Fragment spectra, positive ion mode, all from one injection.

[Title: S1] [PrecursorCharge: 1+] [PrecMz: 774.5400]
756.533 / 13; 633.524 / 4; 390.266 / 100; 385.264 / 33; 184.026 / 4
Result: Ion formula probably C45H77NO7P+. Observed at 41.5 min.
Annotated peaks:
633.524 = C43H69O3+

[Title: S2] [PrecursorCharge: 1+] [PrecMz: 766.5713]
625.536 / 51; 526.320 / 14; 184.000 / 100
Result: Ion formula probably C44H81NO7P+. Class: Glycerophospholipids. Observed at 41.5 min.
Annotated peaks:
184.000 = C3H7NO6P+

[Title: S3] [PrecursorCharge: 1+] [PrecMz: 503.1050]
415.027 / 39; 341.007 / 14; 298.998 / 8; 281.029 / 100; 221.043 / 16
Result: Likely siloxane background ion. This scan alone may not settle the call. Observed at 41.3 min.

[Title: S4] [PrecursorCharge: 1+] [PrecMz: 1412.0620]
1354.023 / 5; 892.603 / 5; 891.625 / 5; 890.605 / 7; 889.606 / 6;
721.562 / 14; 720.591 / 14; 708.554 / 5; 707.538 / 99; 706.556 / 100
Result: Ion formula probably C76H153N2O16P2+. This ion alone may not settle the call. Some main peaks are unassigned, so the spectrum may be mixed. Observed at 36.9 min.

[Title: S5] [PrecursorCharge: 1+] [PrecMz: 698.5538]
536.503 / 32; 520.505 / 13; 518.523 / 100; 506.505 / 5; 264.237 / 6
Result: Ion formula probably C40H76NO8+. This scan alone may not settle the call. Observed at 37.5 min.

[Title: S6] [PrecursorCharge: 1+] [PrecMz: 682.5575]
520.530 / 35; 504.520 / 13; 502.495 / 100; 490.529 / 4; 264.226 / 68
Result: Likely inorganic or metal-containing ion. Observed at 38.5 min.

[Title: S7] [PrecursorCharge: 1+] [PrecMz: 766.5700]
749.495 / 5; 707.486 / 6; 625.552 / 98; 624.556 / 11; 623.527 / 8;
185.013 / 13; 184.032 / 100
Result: Ion formula probably C44H81NO7P+. This scan alone may not settle the call. Observed at 37.4 min.

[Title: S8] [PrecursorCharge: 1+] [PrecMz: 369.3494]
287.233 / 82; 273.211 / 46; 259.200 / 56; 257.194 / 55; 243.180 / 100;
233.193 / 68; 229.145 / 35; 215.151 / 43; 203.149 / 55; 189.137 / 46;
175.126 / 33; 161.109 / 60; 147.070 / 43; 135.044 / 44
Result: Ion formula probably C27H45+. This scan alone may not settle the call. Some main peaks are unassigned, so the spectrum may be mixed. Observed at 40.0 min.

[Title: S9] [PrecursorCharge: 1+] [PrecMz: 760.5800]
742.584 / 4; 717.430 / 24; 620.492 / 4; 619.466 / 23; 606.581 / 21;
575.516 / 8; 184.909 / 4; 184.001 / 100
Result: Likely the lipid PC 34:1 (C42H82NO8P, [M+H]+). Observed at 36.6 min.
Annotated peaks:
184.001 = C3H7NO6P+
606.581 = C39H76NO3+
619.466 = C34H68O7P+

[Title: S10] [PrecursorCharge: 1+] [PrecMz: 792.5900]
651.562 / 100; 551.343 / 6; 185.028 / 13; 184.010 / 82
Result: Ion formula probably C46H83NO7P+. This scan alone may not settle the call. Observed at 40.1 min.

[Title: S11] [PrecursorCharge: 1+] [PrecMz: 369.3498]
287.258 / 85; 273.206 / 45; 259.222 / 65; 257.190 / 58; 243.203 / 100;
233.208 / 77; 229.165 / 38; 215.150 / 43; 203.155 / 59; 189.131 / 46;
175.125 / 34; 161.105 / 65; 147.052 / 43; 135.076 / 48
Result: The ion is C27H45+. This scan alone may not settle the call. Some main peaks are unassigned, so the spectrum may be mixed. Observed at 41.0 min.

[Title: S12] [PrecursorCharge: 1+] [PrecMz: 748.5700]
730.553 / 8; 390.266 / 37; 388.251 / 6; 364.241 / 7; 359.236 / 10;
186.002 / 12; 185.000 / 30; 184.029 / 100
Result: Formula candidates: C41H84NO6P2+, score 0.11. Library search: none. Observed at 40.3 min.

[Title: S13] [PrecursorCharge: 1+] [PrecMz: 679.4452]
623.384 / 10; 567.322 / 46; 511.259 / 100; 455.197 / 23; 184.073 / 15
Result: C42H64O5P+; most likely C42H63O5P as [M+H]+. No structure assigned. Class: Organic phosphoric acids and derivatives. Observed at 37.3 min.
Annotated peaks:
455.197 = C26H32O5P+
511.259 = C30H40O5P+
567.322 = C34H48O5P+
623.384 = C38H56O5P+ (loss of C4H8)

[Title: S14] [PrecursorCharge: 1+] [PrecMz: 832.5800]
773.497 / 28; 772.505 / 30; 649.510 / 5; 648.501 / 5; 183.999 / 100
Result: Ion formula probably C48H83NO8P+. Observed at 38.6 min.

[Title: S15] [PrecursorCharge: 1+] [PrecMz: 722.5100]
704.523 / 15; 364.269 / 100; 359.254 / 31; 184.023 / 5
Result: Ion formula probably C41H73NO7P+. This scan alone may not settle the call. Observed at 39.8 min.

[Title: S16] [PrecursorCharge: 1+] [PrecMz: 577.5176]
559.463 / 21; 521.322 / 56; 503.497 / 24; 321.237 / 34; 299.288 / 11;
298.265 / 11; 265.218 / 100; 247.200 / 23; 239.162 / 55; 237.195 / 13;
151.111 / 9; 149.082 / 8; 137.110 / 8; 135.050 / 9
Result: Ion formula probably C37H69O4+. This scan alone may not settle the call. Observed at 36.4 min.

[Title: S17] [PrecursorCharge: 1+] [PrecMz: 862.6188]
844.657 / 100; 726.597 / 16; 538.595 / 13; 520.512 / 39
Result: Ion formula probably C46H88NO13+. Some main peaks are unassigned, so the spectrum may be mixed. Observed at 37.2 min.

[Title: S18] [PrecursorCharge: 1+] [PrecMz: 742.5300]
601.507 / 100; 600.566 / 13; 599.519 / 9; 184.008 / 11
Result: Ion formula probably C39H78NNaO8P+. This scan alone may not settle the call. Observed at 39.7 min.
Annotated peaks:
600.566 = C38H75NNaO2+

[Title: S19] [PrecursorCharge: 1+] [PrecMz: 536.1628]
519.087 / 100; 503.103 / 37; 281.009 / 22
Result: Likely siloxane background ion. This scan alone may not settle the call. Observed at 41.0 min.

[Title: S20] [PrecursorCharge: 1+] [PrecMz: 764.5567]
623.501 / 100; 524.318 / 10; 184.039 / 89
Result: Likely the lipid PC O-36:6 (C44H78NO7P, [M+H]+). This scan alone may not settle the call. Observed at 37.5 min.
Annotated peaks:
184.039 = C11H6NO2+

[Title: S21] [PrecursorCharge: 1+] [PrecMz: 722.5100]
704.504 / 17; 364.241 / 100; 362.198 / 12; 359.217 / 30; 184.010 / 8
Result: Ion formula probably C41H73NO7P+. This scan alone may not settle the call. Observed at 38.8 min.

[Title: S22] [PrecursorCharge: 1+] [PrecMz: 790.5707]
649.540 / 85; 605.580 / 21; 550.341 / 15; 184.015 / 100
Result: Ion formula probably C46H81NO7P+. Observed at 39.8 min.
Annotated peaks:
184.015 = C7H7NO3P+
550.341 = C31H51O6P+•

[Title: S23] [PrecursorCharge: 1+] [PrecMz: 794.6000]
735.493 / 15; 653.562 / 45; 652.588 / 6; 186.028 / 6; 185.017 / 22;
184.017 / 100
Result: Ion formula probably C46H85NO7P+. This scan alone may not settle the call. Observed at 40.5 min.

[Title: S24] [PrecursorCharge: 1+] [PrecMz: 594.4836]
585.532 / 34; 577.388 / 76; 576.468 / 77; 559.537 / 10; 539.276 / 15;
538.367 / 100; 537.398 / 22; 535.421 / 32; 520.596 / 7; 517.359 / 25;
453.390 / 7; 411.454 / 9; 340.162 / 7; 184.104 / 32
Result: The ion is C32H69NO6P+. This scan alone may not settle the call. Some main peaks are unassigned, so the spectrum may be mixed. Observed at 36.3 min.

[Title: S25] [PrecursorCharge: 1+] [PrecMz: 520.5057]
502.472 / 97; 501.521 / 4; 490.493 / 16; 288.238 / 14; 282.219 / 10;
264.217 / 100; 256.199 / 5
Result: The ion is C34H66NO2+. This scan alone may not settle the call. Some main peaks are unassigned, so the spectrum may be mixed. Observed at 38.9 min.

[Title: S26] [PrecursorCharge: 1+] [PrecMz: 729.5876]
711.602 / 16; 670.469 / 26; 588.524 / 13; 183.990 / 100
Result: Likely the lipid SM 36:2;O2 (C41H81N2O6P, [M+H]+). This scan alone may not settle the call. Observed at 37.9 min.
Annotated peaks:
183.990 = C7H5O4P+•

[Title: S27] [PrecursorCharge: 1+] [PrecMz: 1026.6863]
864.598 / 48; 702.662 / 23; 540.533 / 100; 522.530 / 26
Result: C52H100NO18+; most likely C52H99NO18 as [M+H]+. No structure assigned. Some main peaks are unassigned, so the spectrum may be mixed. Observed at 37.1 min.

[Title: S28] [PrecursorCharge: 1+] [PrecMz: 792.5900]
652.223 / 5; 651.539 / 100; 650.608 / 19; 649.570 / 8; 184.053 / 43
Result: Ion formula probably C46H83NO7P+. Observed at 39.1 min.

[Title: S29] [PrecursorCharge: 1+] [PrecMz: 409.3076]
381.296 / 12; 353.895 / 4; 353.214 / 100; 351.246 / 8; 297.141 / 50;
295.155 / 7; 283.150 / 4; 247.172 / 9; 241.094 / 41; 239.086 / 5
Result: Ion formula probably C28H41O2+. This scan alone may not settle the call. Some main peaks are unassigned, so the spectrum may be mixed. Observed at 40.7 min.

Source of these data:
Species: Homo sapiens
Mass spectrometer: LTQ Orbitrap Velos
Preparation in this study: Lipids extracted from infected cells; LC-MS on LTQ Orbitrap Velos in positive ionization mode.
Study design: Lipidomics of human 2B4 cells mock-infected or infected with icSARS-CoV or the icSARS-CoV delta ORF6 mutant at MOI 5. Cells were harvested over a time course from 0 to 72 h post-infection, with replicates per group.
Treatment: icSARS-CoV delta ORF6 mutant infection
Method: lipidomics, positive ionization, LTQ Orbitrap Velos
Strain: 2B4
Dose: MOI 5
Time: 60 h post-infection
Material: cells
Study: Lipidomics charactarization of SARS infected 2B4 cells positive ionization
